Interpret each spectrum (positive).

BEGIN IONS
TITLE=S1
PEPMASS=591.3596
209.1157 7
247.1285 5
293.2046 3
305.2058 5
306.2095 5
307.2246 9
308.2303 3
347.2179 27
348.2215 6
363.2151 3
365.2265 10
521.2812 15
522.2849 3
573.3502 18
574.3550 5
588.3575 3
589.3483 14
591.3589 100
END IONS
Candidate ion formulas, none certain: C32H51N2O8+ (score 0.18, explains 93%). Precursor loses H2O to 573.3502. Elutes at 6.6 min.

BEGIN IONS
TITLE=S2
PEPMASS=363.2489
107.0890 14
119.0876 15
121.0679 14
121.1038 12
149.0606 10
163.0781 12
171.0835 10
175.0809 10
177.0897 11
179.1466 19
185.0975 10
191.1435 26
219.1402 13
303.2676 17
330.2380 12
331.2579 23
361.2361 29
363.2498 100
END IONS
Not annotated. Elutes at 6.7 min.

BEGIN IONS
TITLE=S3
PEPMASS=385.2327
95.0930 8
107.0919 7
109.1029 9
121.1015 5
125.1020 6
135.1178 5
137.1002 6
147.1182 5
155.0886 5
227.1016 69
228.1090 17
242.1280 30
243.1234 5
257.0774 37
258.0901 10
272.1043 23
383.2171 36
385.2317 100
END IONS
By mass alone: 135.1178 C10H15+, 121.1015 C9H13+. Elutes at 6.8 min.

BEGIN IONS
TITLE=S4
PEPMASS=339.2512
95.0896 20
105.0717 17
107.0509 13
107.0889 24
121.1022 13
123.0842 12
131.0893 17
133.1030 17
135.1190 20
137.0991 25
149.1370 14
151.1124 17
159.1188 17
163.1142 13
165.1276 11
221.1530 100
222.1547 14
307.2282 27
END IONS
Best ion formula, uncertain: C20H35O4+. Some main peaks are unassigned, so the spectrum may be mixed. Elutes at 6.9 min.

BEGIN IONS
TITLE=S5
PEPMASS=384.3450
95.0893 34
107.0879 19
109.1048 28
121.1039 18
123.1183 17 C9H15+
135.1176 22 C10H15+
149.1346 40
153.1274 20 C10H17O+
161.1352 18
179.1446 21 C12H19O+
180.1786 21
196.1688 24 C12H22NO+
211.1680 17 C13H23O2+
226.1822 32 C13H24NO2+
228.1944 100 C13H26NO2+
229.1853 17
317.2836 28 C22H37O+ loss of CH9NO2
335.2912 76 C22H39O2+ loss of CH7NO
END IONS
Best ion formula, uncertain: C23H46NO3+. (p = 0.54). Elutes at 6.9 min.

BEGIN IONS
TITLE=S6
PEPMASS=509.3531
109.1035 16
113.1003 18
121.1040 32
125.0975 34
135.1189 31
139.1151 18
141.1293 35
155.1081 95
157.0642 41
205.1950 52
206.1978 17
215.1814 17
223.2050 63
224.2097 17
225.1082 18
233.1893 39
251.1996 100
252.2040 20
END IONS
By mass alone: 155.1081 C9H15O2+, 125.0975 C8H13O+. Elutes at 7.3 min.

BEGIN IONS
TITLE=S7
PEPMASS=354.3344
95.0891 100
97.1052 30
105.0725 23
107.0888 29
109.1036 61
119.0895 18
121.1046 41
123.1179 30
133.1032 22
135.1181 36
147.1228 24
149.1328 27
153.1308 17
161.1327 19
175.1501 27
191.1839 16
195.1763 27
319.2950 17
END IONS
Precursor loses H2O + NH3 to 319.2950. By mass alone: 149.1328 C11H17+, 135.1181 C10H15+, 123.1179 C9H15+. Elutes at 7.4 min.

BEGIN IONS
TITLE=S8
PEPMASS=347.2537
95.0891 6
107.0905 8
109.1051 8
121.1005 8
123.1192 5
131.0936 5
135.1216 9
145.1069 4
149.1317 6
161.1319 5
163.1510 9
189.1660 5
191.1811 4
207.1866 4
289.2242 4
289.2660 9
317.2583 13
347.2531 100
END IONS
Best ion formula, uncertain: C20H36NaO3+. This ion alone may not settle the call. Elutes at 7.5 min.

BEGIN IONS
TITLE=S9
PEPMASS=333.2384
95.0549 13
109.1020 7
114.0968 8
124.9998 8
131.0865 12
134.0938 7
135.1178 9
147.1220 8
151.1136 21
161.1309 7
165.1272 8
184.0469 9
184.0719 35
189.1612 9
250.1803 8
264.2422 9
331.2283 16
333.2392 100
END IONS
By mass alone: 135.1178 C10H15+, 109.1020 C8H13+. Elutes at 7.8 min.

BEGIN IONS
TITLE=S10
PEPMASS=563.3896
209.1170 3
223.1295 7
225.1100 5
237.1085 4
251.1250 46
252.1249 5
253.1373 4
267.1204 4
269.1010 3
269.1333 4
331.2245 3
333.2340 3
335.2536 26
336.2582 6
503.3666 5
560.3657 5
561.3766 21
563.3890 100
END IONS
Candidate ion formulas, none certain: C28H55N2O9+ (score 0.09, explains 100%). Precursor loses C2H4O2 to 503.3666. Elutes at 7.9 min.

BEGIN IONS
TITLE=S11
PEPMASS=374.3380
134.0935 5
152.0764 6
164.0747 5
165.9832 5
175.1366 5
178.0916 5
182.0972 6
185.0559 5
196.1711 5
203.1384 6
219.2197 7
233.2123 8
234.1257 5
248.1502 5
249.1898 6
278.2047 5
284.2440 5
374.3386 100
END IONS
Best ion formula, uncertain: C23H45NNaO+. This ion alone may not settle the call. Elutes at 8.4 min.

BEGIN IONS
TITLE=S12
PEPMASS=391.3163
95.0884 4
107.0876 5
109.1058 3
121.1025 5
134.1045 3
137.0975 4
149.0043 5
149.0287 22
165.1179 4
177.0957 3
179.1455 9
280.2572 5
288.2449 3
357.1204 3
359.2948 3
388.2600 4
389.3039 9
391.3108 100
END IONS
By mass alone: 137.0975 C9H13O+, 121.1025 C9H13+. Elutes at 8.4 min.

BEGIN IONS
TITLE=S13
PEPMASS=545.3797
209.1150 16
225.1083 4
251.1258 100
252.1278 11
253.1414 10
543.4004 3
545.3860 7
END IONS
Candidate ion formulas, none certain: C28H53N2O8+ (score 0.09, explains 90%). Elutes at 8.6 min.

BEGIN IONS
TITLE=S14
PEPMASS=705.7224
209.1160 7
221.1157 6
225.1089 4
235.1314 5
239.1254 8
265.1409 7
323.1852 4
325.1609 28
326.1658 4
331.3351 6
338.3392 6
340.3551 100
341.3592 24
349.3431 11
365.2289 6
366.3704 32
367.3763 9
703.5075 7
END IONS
Candidate ion formulas, none certain: C46H93N2O2+ (score 0.15, explains 62%). Elutes at 8.8 min.

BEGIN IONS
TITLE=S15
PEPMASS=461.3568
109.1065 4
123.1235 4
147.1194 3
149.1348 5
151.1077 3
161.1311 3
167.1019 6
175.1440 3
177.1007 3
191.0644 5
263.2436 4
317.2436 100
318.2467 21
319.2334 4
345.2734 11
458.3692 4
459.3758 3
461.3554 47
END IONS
Candidate ion formulas, none certain: C24H49N2O6+ (score 0.14, explains 64%). Elutes at 8.9 min.

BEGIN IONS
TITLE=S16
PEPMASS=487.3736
221.0786 100 C12H13O4+
222.0811 11
487.3742 16 C31H51O4+ (precursor)
END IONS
Best ion formula, uncertain: C31H51O4+. This scan alone may not settle the call. (p = 0.74). Elutes at 9.0 min.

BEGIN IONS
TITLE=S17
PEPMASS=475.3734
105.0766 4
119.0841 7
133.0991 3
147.1176 4
149.1387 3
181.1237 5 C11H17O2+
207.1416 4
211.0308 4
245.2259 6
283.0727 3
317.2423 100 C19H34NaO2+
318.2473 12
331.2557 3
345.2306 3
345.2719 4 C21H38NaO2+
427.3657 4
442.3296 4
475.3765 12 C28H52NaO4+ (precursor)
END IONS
Best ion formula, uncertain: C28H52NaO4+. This ion alone may not settle the call. (p = 0.65). Elutes at 9.0 min.

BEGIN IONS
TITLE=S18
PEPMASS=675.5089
209.1174 15 C12H17O3+
221.1158 23
223.0952 16
235.1286 13 C12H20NaO3+
237.1085 23 C11H18NaO4+
249.1429 10 C13H22NaO3+
265.1467 7
267.1210 8
295.1524 8
333.2297 18 C17H33O6+
349.2247 9 C17H33O7+
378.2546 11
379.2472 28
381.2206 38 C19H34NaO6+
672.4928 7
673.4154 13
673.5011 71
675.5179 100 C39H72NaO7+ (precursor)
END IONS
Best ion formula, uncertain: C39H72NaO7+. This scan alone may not settle the call. (p = 0.62). Elutes at 9.2 min.

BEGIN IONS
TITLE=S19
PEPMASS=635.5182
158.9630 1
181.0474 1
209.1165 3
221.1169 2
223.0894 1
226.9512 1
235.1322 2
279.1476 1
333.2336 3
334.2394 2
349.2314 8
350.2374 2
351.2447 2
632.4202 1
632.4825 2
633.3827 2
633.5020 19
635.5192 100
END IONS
Best ion formula, uncertain: C39H71O6+. This ion alone may not settle the call. Elutes at 9.5 min.

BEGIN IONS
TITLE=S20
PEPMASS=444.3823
108.0849 2
122.0931 2
150.0948 2
165.0770 2
168.1056 2
178.0878 39 C10H12NO2+
179.0496 2
179.0949 6
181.0698 2
184.8879 2
227.1358 2
244.2632 2 C15H34NO+
375.1999 2
426.3699 2 C29H48NO+ loss of H2O
444.3811 100 C29H50NO2+ (precursor)
END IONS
Best ion formula, uncertain: C29H50NO2+. (p = 0.61). Elutes at 9.6 min.
Possible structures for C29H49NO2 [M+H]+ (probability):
- Cc1c(C)c2c(c(C)c1N=O)CCC(C)(CCCC(C)CCCC(C)CCCC(C)C)O2: 24%
- not listed: 76%

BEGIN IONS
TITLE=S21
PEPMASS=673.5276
200.9569 8
249.1082 75 C12H18NaO4+
250.1089 6
333.2074 6 C20H29O4+
333.2378 12 C19H34NaO3+
349.2349 15
351.1696 7
351.2434 60
352.2511 9
365.2619 9 C20H38NaO4+
377.2679 29
378.2656 9
379.2780 100 C21H40NaO4+
380.2788 17
603.4934 6
617.5084 8
670.5040 6
671.5225 43
END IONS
Best ion formula, uncertain: C40H74NaO6+. This scan alone may not settle the call. (p = 0.56). Elutes at 9.7 min.

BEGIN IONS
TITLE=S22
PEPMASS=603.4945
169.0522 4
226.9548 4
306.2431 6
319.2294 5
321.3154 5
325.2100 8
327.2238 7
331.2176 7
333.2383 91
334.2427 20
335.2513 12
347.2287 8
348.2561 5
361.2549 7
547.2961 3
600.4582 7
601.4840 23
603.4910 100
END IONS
Candidate ion formulas, none certain: C33H67N2O7+ (score 0.08, explains 82%). Elutes at 9.9 min.

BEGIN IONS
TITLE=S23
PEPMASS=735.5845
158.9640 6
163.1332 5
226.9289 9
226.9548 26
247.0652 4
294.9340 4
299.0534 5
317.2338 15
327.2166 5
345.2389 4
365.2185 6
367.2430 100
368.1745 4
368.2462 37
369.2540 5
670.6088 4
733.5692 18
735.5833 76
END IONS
Best ion formula, uncertain: C46H80NaO5+. This scan alone may not settle the call. Elutes at 11.4 min.

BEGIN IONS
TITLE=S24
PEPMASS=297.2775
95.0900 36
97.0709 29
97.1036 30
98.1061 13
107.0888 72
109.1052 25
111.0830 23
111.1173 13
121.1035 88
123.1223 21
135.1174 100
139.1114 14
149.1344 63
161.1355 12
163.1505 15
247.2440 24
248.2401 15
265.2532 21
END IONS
Precursor loses CH4O to 265.2532. By mass alone: 111.1173 C8H15+. Elutes at 13.7 min.

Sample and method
Source given for the study: animalia
Acquired on: maXis
Preparation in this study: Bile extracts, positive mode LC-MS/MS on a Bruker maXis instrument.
Material: bile
Method: positive mode LC-MS/MS, maXis
Project: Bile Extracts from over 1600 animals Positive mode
